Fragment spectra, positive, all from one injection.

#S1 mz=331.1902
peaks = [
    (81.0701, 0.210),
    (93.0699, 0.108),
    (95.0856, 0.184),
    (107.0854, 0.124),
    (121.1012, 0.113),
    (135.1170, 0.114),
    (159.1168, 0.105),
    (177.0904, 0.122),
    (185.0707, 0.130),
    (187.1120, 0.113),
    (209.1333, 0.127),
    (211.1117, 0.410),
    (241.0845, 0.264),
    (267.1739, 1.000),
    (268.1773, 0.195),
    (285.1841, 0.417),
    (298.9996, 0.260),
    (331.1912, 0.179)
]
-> Likely formula C20H26O4 ([M+H]+, ion C20H27O4+). Eluted at 3.5 min.
Chance of each structure for C20H26O4 [M+H]+: 15-Hydroxy-7-oxodehydroabietic acid, CC(C)(O)c1ccc2c(c1)C(=O)CC1C(C)(C(=O)O)CCCC21C 0.17; C=C1C(=O)C23CCC4C(C)(C(=O)O)CCCC4(C)C2=CCC1(O)C3 0.09; C=C(CO)c1ccc2c(c1)C(O)CC1C(C)(C(=O)O)CCCC21C 0.07; C=C1C(=O)C23CC1CC=C2C1(C)CCCC(C)(C(=O)O)C1C(O)C3 0.04; something else 0.63
Fragment ions: 81.0701 C6H9+; 93.0699 C7H9+; 95.0856 C7H11+; 107.0854 C8H11+; 135.1170 C10H15+ loss of C10H12O4; 159.1168 C12H15+ loss of C8H12O4; 177.0904 C11H13O2+ loss of C9H14O2; 187.1120 C13H15O+ loss of C7H12O3; 209.1333 C16H17+ loss of C4H10O4; 211.1117 C15H15O+ loss of C5H12O3; 267.1739 C19H23O+ loss of CH2O2 + H2O; 285.1841 C19H25O2+ loss of CH2O2; 331.1912 C20H27O4+ precursor

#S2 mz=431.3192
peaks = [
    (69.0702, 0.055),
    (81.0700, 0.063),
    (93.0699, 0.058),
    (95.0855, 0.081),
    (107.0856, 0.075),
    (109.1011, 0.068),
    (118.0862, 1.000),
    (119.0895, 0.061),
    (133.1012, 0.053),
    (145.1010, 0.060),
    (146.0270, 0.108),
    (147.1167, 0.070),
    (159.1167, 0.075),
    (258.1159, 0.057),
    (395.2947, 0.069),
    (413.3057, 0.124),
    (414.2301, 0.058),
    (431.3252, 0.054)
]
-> Low-mass fragments fit 159.1167 C12H15+, 147.1167 C11H15+, 145.1010 C11H13+, 118.0862 C5H12NO2+, 109.1011 C8H13+, 107.0856 C8H11+, 95.0855 C7H11+, 93.0699 C7H9+, 81.0700 C6H9+, 69.0702 C5H9+. Eluted at 3.5 min.

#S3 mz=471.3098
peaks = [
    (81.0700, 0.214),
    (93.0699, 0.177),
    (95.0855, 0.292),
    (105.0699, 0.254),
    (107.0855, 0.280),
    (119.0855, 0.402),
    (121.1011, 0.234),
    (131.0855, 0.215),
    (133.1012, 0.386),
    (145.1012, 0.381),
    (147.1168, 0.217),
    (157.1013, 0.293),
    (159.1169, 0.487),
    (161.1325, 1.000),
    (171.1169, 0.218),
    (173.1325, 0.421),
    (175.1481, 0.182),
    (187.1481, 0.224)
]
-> Likely formula C29H42O5 ([M+H]+, ion C29H43O5+). Eluted at 3.6 min.
Fragment ions: 81.0700 C6H9+; 93.0699 C7H9+; 95.0855 C7H11+; 105.0699 C8H9+; 107.0855 C8H11+; 119.0855 C9H11+; 131.0855 C10H11+; 145.1012 C11H13+; 147.1168 C11H15+; 157.1013 C12H13+; 159.1169 C12H15+; 161.1325 C12H17+; 171.1169 C13H15+; 173.1325 C13H17+; 175.1481 C13H19+; 187.1481 C14H19+

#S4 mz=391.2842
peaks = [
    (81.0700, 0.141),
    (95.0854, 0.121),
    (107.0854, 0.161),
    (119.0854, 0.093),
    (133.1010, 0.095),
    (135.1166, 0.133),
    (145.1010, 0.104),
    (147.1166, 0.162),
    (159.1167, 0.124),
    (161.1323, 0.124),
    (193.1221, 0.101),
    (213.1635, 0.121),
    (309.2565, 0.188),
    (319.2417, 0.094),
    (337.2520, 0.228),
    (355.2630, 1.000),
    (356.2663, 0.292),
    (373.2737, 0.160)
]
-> Likely 12-Ketolithocholic acid, CC(CCC(=O)O)C1CCC2C3CCC4CC(O)CCC4(C)C3CC(=O)C12C or a close isomer (C24H38O4, [M+H]+). Class: Steroids and steroid derivatives. Eluted at 3.7 min.
Chance of each structure for C24H38O4 [M+H]+: 12-Ketolithocholic acid, CC(CCC(=O)O)C1CCC2C3CCC4CC(O)CCC4(C)C3CC(=O)C12C 0.29; CC(CCC(=O)O)C1CCC2C3CCC4CCCCC4(C)C3C(=O)C(O)C12C 0.07; 3beta-Hydroxy-11-oxo-5beta-cholan-24-oic Acid, CC(CCC(=O)O)C1CCC2C3CCC4CC(O)CCC4(C)C3C(=O)CC12C 0.04; 3a,7k-chenodeoxy-cholic-acid, CC(CCC(=O)O)C1CCC2C3C(=O)CC4CC(O)CCC4(C)C3CCC12C 0.04; 7beta-Hydroxy-12-oxo-5beta-cholan-24-oic Acid, CC(CCC(=O)O)C1CCC2C3C(O)CC4CCCCC4(C)C3CC(=O)C12C 0.04; something else 0.52
Fragment ions: 81.0700 C6H9+; 95.0854 C7H11+; 107.0854 C8H11+; 119.0854 C9H11+; 135.1166 C10H15+; 145.1010 C11H13+; 147.1166 C11H15+; 159.1167 C12H15+; 161.1323 C12H17+; 193.1221 C12H17O2+ loss of C12H22O2; 213.1635 C16H21+ loss of C8H18O4; 309.2565 C23H33+ loss of CH6O4; 319.2417 C24H31+ loss of H8O4; 337.2520 C24H33O+ loss of 3 H2O; 355.2630 C24H35O2+ loss of 2 H2O; 373.2737 C24H37O3+ loss of H2O

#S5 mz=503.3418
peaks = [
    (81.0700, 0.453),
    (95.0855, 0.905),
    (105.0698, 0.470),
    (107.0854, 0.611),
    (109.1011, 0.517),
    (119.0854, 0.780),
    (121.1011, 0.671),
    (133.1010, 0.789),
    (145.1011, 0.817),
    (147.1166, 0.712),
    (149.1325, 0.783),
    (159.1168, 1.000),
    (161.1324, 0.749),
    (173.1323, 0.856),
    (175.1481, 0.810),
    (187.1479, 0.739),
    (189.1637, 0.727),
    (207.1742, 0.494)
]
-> Low-mass fragments fit 173.1323 C13H17+, 161.1324 C12H17+, 159.1168 C12H15+, 149.1325 C11H17+, 147.1166 C11H15+, 145.1011 C11H13+, 119.0854 C9H11+, 109.1011 C8H13+, 107.0854 C8H11+, 105.0698 C8H9+, 95.0855 C7H11+, 81.0700 C6H9+. Eluted at 3.7 min.

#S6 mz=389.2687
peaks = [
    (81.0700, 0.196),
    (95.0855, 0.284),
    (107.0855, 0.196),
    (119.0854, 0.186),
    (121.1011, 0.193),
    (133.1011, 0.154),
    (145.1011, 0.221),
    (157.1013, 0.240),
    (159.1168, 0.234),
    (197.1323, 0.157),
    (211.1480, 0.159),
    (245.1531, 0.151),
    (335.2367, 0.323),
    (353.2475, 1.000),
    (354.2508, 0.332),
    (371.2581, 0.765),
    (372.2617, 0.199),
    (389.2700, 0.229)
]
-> Likely CC(CCC(=O)O)C1CCC2C3C(O)C(O)C4CC(O)CCC4(C)C3CC(O)C12C or a close isomer (C24H40O6, [M+H-2H2O]+). Class: Steroids and steroid derivatives. Eluted at 3.8 min.
Chance of each structure: 3beta,7alpha,12alpha-Trihydroxychol-5-en-24-oic Acid, CC(CCC(=O)O)C1CCC2C3C(O)C=C4CC(O)CCC4(C)C3CC(O)C12C as [M+H-H2O]+ 0.11; CC(CCC(=O)O)C1CCC2C3C(O)C(O)C4CC(O)CCC4(C)C3CC(O)C12C as [M+H-2H2O]+ 0.05; CC(CCC(=O)O)C1CCC2C3C(=O)C(O)C4CC(O)CCC4(C)C3CCC12C as [M+H-H2O]+ 0.04; something else 0.80
Fragment ions: 81.0700 C6H9+; 95.0855 C7H11+; 107.0855 C8H11+; 119.0854 C9H11+; 145.1011 C11H13+; 157.1013 C12H13+; 159.1168 C12H15+; 197.1323 C15H17+ loss of C9H20O4; 211.1480 C16H19+ loss of C8H18O4; 245.1531 C16H21O2+ loss of C8H16O2; 335.2367 C24H31O+ loss of 3 H2O; 353.2475 C24H33O2+ loss of 2 H2O; 371.2581 C24H35O3+ loss of H2O; 389.2700 C24H37O4+ precursor

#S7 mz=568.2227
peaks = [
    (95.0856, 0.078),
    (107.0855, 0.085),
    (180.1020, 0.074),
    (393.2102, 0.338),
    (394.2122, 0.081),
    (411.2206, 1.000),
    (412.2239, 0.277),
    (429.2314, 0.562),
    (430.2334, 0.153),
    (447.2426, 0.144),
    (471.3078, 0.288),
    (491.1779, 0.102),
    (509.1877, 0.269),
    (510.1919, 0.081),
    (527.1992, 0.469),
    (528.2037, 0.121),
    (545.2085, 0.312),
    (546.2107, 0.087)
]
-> Low-mass fragments fit 107.0855 C8H11+, 95.0856 C7H11+. Eluted at 3.8 min.

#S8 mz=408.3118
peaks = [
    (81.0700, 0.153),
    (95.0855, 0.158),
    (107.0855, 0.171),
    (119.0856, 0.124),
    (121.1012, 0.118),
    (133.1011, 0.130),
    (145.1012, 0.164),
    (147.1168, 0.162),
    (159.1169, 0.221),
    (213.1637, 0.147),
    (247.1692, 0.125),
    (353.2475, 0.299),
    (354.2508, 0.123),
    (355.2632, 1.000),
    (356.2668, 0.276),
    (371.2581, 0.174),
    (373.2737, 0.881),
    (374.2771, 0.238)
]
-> Likely formula C24H38O4 ([M+NH4]+, ion C24H42NO4+). Class: Steroids and steroid derivatives. Eluted at 3.8 min.
Chance of each structure for C24H38O4 [M+NH4]+: Apocholic acid, CC(CCC(=O)O)C1CCC2=C3CCC4CC(O)CCC4(C)C3CC(O)C21C 0.27; 7alpha-hydroxy-3-oxo-5beta-cholan-24-oate, CC(CCC(=O)O)C1CCC2C3C(O)CC4CC(=O)CCC4(C)C3CCC12C 0.16; something else 0.57
Fragment ions: 81.0700 C6H9+; 95.0855 C7H11+; 107.0855 C8H11+; 119.0856 C9H11+; 145.1012 C11H13+; 147.1168 C11H15+; 159.1169 C12H15+; 213.1637 C16H21+ loss of C8H21NO4; 247.1692 C16H23O2+ loss of C8H19NO2; 355.2632 C24H35O2+ loss of 2 H2O + NH3; 373.2737 C24H37O3+ loss of H2O + NH3

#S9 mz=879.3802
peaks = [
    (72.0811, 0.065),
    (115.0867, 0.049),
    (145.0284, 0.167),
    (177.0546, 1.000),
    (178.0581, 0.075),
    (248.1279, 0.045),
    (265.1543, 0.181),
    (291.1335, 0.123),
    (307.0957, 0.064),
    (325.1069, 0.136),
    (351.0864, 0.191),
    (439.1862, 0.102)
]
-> Likely formula C48H54N4O12 ([M+H]+, ion C48H55N4O12+). Eluted at 3.8 min.
Fragment ions: 72.0811 C4H10N+; 115.0867 C5H11N2O+; 145.0284 C9H5O2+; 177.0546 C10H9O3+; 248.1279 C14H18NO3+; 265.1543 C14H21N2O3+; 291.1335 C15H19N2O4+; 439.1862 C24H27N2O6+

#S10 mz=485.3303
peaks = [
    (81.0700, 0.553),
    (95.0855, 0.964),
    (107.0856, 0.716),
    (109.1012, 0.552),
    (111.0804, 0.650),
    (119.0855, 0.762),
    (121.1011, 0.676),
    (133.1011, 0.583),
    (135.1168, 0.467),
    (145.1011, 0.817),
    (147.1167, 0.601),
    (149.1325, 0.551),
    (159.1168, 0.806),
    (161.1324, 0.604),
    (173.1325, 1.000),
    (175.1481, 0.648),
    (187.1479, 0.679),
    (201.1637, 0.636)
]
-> Ranked ion formulas (unconfirmed): C23H49O10+ (score 0.51, explains 100%); C27H49O5S+ (score 0.23, explains 100%). Top candidate: [M+H]+ of C23H48O10. Assuming C23H49O10+: main product ions: 201.1637 C15H21+, 187.1479 C14H19+, 175.1481 C13H19+, 173.1325 C13H17+, 161.1324 C12H17+, 159.1168 C12H15+, 149.1325 C11H17+, 147.1167 C11H15+, 145.1011 C11H13+, 135.1168 C10H15+, 119.0855 C9H11+, 111.0804 C7H11O+, 109.1012 C8H13+, 107.0856 C8H11+, 95.0855 C7H11+, 81.0700 C6H9+. Eluted at 4.0 min.

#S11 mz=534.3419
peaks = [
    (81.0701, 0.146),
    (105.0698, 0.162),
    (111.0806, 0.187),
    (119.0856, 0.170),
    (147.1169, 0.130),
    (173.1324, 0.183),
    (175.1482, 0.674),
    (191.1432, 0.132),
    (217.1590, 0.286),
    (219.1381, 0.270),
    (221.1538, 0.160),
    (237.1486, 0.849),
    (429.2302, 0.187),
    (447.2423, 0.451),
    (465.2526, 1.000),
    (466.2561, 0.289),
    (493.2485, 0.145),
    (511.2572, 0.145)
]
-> Likely formula C30H44O7 ([M+NH4]+, ion C30H48NO7+). Eluted at 4.1 min.
Fragment ions: 81.0701 C6H9+; 105.0698 C8H9+; 111.0806 C7H11O+; 119.0856 C9H11+; 147.1169 C11H15+; 173.1324 C13H17+; 175.1482 C13H19+; 191.1432 C13H19O+; 217.1590 C15H21O+; 219.1381 C14H19O2+; 221.1538 C14H21O2+; 237.1486 C14H21O3+

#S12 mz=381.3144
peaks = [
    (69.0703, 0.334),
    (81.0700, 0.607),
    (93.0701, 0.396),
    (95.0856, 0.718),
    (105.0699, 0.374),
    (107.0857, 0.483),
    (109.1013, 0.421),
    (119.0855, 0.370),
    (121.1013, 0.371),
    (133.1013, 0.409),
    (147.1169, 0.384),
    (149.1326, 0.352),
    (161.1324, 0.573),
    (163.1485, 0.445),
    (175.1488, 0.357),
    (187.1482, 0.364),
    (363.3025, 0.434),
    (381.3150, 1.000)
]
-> Precursor loses H2O to 363.3025. Low-mass fragments fit 163.1485 C12H19+, 161.1324 C12H17+, 149.1326 C11H17+, 147.1169 C11H15+, 119.0855 C9H11+, 109.1013 C8H13+, 107.0857 C8H11+, 105.0699 C8H9+, 95.0856 C7H11+, 93.0701 C7H9+, 81.0700 C6H9+, 69.0703 C5H9+. Eluted at 4.1 min.

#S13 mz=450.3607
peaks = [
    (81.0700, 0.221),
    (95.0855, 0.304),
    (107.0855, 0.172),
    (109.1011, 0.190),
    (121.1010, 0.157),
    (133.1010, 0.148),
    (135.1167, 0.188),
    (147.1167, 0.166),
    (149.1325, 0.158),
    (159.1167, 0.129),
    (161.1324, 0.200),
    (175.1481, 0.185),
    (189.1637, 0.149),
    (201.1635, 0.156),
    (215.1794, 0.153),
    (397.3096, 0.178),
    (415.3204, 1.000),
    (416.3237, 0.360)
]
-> Likely formula C27H44O4 ([M+NH4]+, ion C27H48NO4+). Class: Steroids and steroid derivatives. Eluted at 4.3 min.
Fragment ions: 81.0700 C6H9+; 95.0855 C7H11+; 107.0855 C8H11+; 109.1011 C8H13+; 135.1167 C10H15+; 147.1167 C11H15+; 149.1325 C11H17+; 159.1167 C12H15+; 161.1324 C12H17+; 175.1481 C13H19+; 189.1637 C14H21+; 201.1635 C15H21+; 215.1794 C16H23+; 397.3096 C27H41O2+ loss of 2 H2O + NH3; 415.3204 C27H43O3+ loss of H2O + NH3

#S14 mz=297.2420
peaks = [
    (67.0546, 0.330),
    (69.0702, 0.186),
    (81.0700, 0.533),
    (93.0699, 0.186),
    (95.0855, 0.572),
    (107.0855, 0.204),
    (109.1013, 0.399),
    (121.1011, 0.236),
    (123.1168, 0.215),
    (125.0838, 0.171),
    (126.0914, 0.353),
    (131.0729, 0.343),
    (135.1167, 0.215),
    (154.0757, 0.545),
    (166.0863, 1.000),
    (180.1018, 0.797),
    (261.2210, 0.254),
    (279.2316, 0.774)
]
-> Ion formula C18H33O3+; adduct and structure open. Eluted at 4.4 min.
Fragment ions: 67.0546 C5H7+; 69.0702 C5H9+; 81.0700 C6H9+; 93.0699 C7H9+; 95.0855 C7H11+; 107.0855 C8H11+ loss of C10H22O3; 109.1013 C8H13+ loss of C10H20O3; 123.1168 C9H15+ loss of C9H18O3; 135.1167 C10H15+ loss of C8H18O3; 261.2210 C18H29O+ loss of 2 H2O; 279.2316 C18H31O2+ loss of H2O

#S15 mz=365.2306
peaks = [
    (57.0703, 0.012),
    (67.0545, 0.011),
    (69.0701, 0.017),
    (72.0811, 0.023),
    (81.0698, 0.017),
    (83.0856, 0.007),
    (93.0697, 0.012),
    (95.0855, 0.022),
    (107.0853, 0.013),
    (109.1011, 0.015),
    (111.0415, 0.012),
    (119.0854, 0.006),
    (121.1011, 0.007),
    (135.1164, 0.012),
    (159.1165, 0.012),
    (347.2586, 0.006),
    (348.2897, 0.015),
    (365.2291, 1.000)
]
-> Tentative composition C19H34NaO5+. Eluted at 4.6 min.
Fragment ions: 57.0703 C4H9+; 67.0545 C5H7+; 69.0701 C5H9+; 81.0698 C6H9+; 83.0856 C6H11+; 93.0697 C7H9+; 95.0855 C7H11+; 107.0853 C8H11+; 109.1011 C8H13+; 111.0415 C4H8NaO2+; 119.0854 C9H11+; 135.1164 C10H15+; 159.1165 C12H15+; 365.2291 C19H34NaO5+ precursor

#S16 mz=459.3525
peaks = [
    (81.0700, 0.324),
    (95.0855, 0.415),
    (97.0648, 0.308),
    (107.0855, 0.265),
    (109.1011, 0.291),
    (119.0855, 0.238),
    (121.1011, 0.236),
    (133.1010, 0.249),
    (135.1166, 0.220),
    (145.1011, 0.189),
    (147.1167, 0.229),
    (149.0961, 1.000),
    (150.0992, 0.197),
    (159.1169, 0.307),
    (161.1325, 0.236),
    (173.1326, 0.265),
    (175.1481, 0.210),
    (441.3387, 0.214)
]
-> Low-mass fragments fit 173.1326 C13H17+, 161.1325 C12H17+, 159.1169 C12H15+, 147.1167 C11H15+, 145.1011 C11H13+, 135.1166 C10H15+, 119.0855 C9H11+, 109.1011 C8H13+, 107.0855 C8H11+, 95.0855 C7H11+, 81.0700 C6H9+. Ranked ion formulas (unconfirmed): C23H47N4O5+ (score 0.18, explains 96%). Eluted at 4.8 min.

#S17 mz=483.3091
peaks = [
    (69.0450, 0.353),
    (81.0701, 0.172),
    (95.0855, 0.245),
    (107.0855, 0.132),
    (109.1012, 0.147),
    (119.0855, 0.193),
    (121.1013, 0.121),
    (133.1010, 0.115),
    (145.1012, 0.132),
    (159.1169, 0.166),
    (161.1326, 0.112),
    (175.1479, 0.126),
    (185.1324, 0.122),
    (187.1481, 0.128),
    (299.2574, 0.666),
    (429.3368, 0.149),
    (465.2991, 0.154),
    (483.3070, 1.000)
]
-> Tentative composition C30H43O5+. Another ion of the same compound would help confirm this. Eluted at 4.9 min.
Fragment ions: 81.0701 C6H9+; 95.0855 C7H11+; 107.0855 C8H11+; 109.1012 C8H13+; 119.0855 C9H11+; 145.1012 C11H13+; 159.1169 C12H15+; 161.1326 C12H17+; 175.1479 C13H19+; 185.1324 C14H17+; 187.1481 C14H19+; 299.2574 C18H35O3+ loss of C12H8O2; 465.2991 C30H41O4+ loss of H2O; 483.3070 C30H43O5+ precursor

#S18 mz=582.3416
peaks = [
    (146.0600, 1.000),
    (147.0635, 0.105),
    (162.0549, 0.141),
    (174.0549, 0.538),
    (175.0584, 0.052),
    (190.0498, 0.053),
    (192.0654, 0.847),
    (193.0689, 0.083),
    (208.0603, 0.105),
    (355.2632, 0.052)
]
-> Likely formula C34H47NO7 ([M+H]+, ion C34H48NO7+). Class: Steroids and steroid derivatives. A better scan would help confirm this. Eluted at 4.9 min.
Chance of each structure for C34H47NO7 [M+H]+: CC(CCC(=O)O)C1CCC2C3C(O)CC4CC(OC(=O)CC5C(=O)Nc6ccccc65)CCC4(C)C3CC(O)C12C (in silico) 0.13; something else 0.87
Fragment ions: 146.0600 C9H8NO+; 162.0549 C9H8NO2+; 174.0549 C10H8NO2+; 190.0498 C10H8NO3+; 192.0654 C10H10NO3+; 208.0603 C10H10NO4+; 355.2632 C24H35O2+

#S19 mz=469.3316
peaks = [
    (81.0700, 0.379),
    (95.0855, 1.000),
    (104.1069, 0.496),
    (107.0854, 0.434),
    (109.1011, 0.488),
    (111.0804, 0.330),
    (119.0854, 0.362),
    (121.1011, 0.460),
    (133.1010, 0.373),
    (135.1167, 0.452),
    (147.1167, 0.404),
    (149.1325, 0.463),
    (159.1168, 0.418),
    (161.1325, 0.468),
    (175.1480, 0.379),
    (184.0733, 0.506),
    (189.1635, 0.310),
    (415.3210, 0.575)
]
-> Low-mass fragments fit 161.1325 C12H17+, 159.1168 C12H15+, 149.1325 C11H17+, 147.1167 C11H15+, 135.1167 C10H15+, 119.0854 C9H11+, 109.1011 C8H13+, 107.0854 C8H11+, 104.1069 C5H14NO+, 95.0855 C7H11+, 81.0700 C6H9+. Eluted at 4.9 min.

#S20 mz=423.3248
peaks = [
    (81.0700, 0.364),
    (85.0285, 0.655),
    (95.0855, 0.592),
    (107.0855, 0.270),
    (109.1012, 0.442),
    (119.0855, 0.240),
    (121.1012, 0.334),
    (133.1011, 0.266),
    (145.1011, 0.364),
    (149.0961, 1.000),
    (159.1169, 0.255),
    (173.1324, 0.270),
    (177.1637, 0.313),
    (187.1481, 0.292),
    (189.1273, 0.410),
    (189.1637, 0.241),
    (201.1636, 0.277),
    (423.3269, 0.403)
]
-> Tentative composition C29H43O2+. A better scan would help confirm this. Eluted at 5.1 min.
Fragment ions: 81.0700 C6H9+; 85.0285 C4H5O2+; 95.0855 C7H11+; 107.0855 C8H11+; 109.1012 C8H13+; 119.0855 C9H11+; 145.1011 C11H13+; 149.0961 C10H13O+; 159.1169 C12H15+; 173.1324 C13H17+; 177.1637 C13H21+; 187.1481 C14H19+; 189.1273 C13H17O+; 189.1637 C14H21+; 201.1636 C15H21+; 423.3269 C29H43O2+ precursor

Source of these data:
Organism or sample type: Mus musculus
Acquired on: Q Exactive
Study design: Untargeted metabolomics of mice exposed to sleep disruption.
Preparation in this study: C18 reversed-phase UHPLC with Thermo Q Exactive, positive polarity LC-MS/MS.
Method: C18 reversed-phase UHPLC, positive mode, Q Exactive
Treatment: sleep disruption (group not specified)
Strain: C57BL/6N
Data set: ONR MouseStudy
